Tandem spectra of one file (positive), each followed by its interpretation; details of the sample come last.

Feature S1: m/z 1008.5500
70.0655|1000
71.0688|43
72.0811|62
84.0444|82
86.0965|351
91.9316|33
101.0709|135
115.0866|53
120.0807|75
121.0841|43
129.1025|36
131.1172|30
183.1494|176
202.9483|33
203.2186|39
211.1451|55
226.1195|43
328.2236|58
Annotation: By mass alone: 120.0807 C8H10N+, 115.0866 C5H11N2O+, 101.0709 C4H9N2O+, 86.0965 C5H12N+, 84.0444 C4H6NO+, 72.0811 C4H10N+, 70.0655 C4H8N+. Commonly read as 86.0965 (leucine or isoleucine immonium), 70.0655 (proline immonium), though other structures fit. Formula: undetermined. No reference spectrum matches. Eluted at 226 s.

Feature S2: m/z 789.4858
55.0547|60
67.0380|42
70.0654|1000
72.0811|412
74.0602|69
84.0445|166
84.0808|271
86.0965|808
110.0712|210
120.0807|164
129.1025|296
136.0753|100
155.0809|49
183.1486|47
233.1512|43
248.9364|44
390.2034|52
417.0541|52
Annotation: By mass alone: 129.1025 C6H13N2O+, 120.0807 C8H10N+, 110.0712 C5H8N3+, 86.0965 C5H12N+, 84.0808 C5H10N+, 84.0445 C4H6NO+, 74.0602 C3H8NO+, 72.0811 C4H10N+, 70.0654 C4H8N+, 55.0547 C4H7+. Commonly read as 120.0807 (phenylalanine immonium), 110.0712 (histidine immonium), 86.0965 (leucine or isoleucine immonium), though other structures fit. Formula: undetermined. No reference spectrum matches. Eluted at 227 s.

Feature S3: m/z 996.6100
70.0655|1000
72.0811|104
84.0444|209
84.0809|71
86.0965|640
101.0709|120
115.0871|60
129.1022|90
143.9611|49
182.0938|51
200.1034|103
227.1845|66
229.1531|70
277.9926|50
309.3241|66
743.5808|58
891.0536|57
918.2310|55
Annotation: By mass alone: 129.1022 C6H13N2O+, 115.0871 C5H11N2O+, 101.0709 C4H9N2O+, 86.0965 C5H12N+, 84.0809 C5H10N+, 84.0444 C4H6NO+, 72.0811 C4H10N+, 70.0655 C4H8N+. Commonly read as 86.0965 (leucine or isoleucine immonium), 84.0444 (glutamate or glutamine fragment), 70.0655 (proline immonium), though other structures fit. Formula: undetermined. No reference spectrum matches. Eluted at 229 s.

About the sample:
Sample origin: Mus musculus
Instrument: Q Exactive
Study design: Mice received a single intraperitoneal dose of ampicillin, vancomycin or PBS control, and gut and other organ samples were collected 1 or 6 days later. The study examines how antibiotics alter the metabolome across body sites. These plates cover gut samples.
Run details: material: stomach; method: reverse phase C18, positive ESI, Q Exactive; extract: methanol-water (1:1)
Title: ABX 3D Mouse Plates 1-16
MassIVE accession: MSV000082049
